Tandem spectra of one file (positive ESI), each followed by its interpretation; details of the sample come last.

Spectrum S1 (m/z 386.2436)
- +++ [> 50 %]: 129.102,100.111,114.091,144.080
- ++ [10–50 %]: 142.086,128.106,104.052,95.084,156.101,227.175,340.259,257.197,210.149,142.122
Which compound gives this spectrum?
By mass alone: 100.111 C6H14N+. Ranked ion formulas (unconfirmed): C19H36N3O3S+ 0.13. RT = 6.0 min

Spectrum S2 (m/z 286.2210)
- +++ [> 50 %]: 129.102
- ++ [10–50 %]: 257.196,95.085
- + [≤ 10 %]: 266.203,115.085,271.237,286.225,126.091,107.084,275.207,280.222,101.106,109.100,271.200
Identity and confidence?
By mass alone: 115.085 C5H11N2O+, 101.106 C5H13N2+. RT = 6.4 min

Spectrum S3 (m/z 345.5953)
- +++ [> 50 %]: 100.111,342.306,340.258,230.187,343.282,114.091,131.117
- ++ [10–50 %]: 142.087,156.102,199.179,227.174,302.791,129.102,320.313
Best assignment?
By mass alone: 100.111 C6H14N+. RT = 6.0 min

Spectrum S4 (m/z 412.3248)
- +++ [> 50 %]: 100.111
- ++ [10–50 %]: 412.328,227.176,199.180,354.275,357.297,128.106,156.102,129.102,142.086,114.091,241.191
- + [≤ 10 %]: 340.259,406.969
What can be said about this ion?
By mass alone: 100.111 C6H14N+. RT = 6.3 min

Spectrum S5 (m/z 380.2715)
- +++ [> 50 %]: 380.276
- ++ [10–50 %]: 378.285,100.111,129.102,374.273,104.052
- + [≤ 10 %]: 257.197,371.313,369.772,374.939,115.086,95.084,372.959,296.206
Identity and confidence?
By mass alone: 115.086 C5H11N2O+, 100.111 C6H14N+. RT = 6.1 min

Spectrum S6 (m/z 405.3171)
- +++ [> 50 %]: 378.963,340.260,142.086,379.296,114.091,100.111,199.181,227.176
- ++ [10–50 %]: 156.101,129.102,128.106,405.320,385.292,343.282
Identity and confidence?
By mass alone: 100.111 C6H14N+. RT = 6.2 min

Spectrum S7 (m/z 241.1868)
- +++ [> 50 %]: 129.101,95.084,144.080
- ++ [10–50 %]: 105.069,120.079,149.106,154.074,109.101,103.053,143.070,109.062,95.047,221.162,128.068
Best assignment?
Ranked ion formulas (unconfirmed): C13H25N2O2+ 0.13. RT = 6.1 min

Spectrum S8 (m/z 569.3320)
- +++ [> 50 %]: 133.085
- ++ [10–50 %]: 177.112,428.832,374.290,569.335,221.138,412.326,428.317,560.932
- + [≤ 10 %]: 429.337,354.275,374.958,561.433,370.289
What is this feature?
Tentative composition C31H45N4O6+. This ion alone may not settle the call. RT = 6.4 min.
Annotated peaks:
569.335 = C31H45N4O6+ (precursor)
429.337 = C28H45O3+
412.326 = C26H42N3O+
370.289 = C21H40NO4+

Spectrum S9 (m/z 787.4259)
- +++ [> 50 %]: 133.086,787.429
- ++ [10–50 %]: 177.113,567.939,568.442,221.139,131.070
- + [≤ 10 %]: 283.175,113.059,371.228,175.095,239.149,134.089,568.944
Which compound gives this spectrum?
Tentative composition C36H67O18+. RT = 6.2 min.
Annotated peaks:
787.429 = C36H67O18+ (precursor)
371.228 = C16H35O9+
283.175 = C12H27O7+
239.149 = C10H23O6+
221.139 = C10H21O5+
177.113 = C8H17O4+
175.095 = C8H15O4+
133.086 = C6H13O3+
131.070 = C6H11O3+
113.059 = C6H9O2+

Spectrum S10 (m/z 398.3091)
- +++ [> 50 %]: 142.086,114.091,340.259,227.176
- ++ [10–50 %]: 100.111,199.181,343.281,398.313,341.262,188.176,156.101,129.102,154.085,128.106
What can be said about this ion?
By mass alone: 100.111 C6H14N+. RT = 6.0 min

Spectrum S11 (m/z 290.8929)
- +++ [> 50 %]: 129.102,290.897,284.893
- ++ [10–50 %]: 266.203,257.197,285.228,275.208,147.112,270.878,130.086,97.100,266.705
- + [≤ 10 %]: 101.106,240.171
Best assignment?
Not annotated. RT = 6.6 min

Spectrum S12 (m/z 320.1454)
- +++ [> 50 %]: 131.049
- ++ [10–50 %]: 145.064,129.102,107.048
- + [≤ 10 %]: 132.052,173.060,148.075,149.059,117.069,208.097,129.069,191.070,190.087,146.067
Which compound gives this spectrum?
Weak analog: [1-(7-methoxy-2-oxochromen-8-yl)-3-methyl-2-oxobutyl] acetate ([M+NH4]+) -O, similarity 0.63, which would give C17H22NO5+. RT = 6.5 min

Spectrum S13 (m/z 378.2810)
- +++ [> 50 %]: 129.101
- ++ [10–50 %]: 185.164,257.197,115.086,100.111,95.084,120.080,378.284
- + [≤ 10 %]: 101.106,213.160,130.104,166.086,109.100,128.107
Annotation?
By mass alone: 115.086 C5H11N2O+, 101.106 C5H13N2+, 100.111 C6H14N+. RT = 6.3 min

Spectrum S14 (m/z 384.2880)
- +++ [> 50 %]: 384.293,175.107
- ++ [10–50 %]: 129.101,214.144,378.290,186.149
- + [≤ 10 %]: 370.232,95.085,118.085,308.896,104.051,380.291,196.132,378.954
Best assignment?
By mass alone: 118.085 C5H12NO2+. RT = 6.4 min

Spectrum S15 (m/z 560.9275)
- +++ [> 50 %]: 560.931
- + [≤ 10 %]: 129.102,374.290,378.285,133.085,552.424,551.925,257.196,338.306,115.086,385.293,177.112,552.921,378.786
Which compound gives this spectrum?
By mass alone: 115.086 C5H11N2O+. RT = 6.3 min

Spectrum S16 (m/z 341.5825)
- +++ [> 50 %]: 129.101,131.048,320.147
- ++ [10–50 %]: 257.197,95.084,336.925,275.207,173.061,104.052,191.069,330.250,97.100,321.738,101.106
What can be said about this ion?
By mass alone: 101.106 C5H13N2+, 97.100 C7H13+. RT = 6.4 min

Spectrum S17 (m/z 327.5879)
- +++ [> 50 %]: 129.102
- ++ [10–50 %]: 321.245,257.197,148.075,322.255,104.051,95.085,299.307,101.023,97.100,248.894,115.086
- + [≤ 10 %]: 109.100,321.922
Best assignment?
By mass alone: 115.086 C5H11N2O+, 97.100 C7H13+. RT = 6.4 min

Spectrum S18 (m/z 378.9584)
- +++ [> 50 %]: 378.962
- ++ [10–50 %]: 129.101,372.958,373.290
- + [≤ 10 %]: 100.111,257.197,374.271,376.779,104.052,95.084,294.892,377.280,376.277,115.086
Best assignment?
By mass alone: 115.086 C5H11N2O+, 100.111 C6H14N+. RT = 6.1 min

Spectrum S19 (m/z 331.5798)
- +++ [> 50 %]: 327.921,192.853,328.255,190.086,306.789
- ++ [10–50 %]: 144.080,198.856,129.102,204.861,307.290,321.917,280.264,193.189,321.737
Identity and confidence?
No annotation. RT = 6.0 min

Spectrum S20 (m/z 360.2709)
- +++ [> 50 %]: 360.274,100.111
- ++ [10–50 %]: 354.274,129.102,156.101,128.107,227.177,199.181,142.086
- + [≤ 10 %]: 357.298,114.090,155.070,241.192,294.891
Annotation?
By mass alone: 100.111 C6H14N+. RT = 6.2 min

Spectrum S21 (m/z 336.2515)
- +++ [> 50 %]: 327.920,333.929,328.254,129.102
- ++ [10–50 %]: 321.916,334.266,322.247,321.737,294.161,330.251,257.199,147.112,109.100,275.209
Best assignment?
Tentative composition C20H34NO3+. This scan alone may not settle the call. Much of the strong signal is not assigned to this ion. RT = 6.0 min

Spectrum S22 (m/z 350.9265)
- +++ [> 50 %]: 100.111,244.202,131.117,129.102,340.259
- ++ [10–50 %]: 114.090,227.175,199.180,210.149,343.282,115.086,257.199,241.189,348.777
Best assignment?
By mass alone: 115.086 C5H11N2O+, 100.111 C6H14N+. RT = 6.3 min

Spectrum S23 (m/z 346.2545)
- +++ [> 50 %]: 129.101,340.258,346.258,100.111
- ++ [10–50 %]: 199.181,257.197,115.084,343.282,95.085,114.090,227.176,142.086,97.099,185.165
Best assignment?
By mass alone: 115.084 C5H11N2O+, 100.111 C6H14N+, 97.099 C7H13+. RT = 6.3 min

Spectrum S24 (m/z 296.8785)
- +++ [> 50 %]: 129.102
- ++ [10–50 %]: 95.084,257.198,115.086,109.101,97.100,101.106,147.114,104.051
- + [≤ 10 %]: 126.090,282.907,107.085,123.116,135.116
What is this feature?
Not annotated. RT = 6.5 min

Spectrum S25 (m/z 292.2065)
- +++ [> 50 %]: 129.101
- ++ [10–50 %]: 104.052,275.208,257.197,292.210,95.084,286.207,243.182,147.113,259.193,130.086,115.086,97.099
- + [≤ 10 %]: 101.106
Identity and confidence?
By mass alone: 115.086 C5H11N2O+, 101.106 C5H13N2+, 97.099 C7H13+. RT = 6.5 min

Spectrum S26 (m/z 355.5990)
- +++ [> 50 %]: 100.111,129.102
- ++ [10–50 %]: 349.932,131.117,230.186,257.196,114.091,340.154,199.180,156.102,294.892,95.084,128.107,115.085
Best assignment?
By mass alone: 115.085 C5H11N2O+, 100.111 C6H14N+. RT = 6.2 min

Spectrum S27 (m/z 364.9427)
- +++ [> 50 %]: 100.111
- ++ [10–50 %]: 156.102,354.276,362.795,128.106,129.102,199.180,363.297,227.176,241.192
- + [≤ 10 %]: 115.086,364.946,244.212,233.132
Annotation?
By mass alone: 115.086 C5H11N2O+, 100.111 C6H14N+. RT = 6.3 min

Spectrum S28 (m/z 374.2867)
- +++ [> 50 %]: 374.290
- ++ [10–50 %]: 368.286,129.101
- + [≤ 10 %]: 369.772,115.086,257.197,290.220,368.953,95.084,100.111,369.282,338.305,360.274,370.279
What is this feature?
By mass alone: 115.086 C5H11N2O+, 100.111 C6H14N+. RT = 6.3 min

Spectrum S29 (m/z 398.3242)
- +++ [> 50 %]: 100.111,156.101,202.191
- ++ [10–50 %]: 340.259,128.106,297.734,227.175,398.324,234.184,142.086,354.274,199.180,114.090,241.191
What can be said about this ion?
Ranked ion formulas (unconfirmed): C23H44NO4+ 0.52. The first would be C23H43NO4 as [M+H]+. Under C23H44NO4+: fragments: 156.101 C8H14NO2+, 142.086 C7H12NO2+, 128.106 C7H14NO+, 114.090 C6H12NO+, 100.111 C6H14N+. RT = 6.4 min

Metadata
Species: Photorhabdus or Xenorhabdus
Instrument: impact
Preparation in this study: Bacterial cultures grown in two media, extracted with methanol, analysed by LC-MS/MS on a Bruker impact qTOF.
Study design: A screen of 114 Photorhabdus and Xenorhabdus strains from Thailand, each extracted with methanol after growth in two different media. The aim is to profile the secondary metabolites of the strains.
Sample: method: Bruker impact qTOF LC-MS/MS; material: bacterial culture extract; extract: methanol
Project: PhotoXeno Thai screen
Tags: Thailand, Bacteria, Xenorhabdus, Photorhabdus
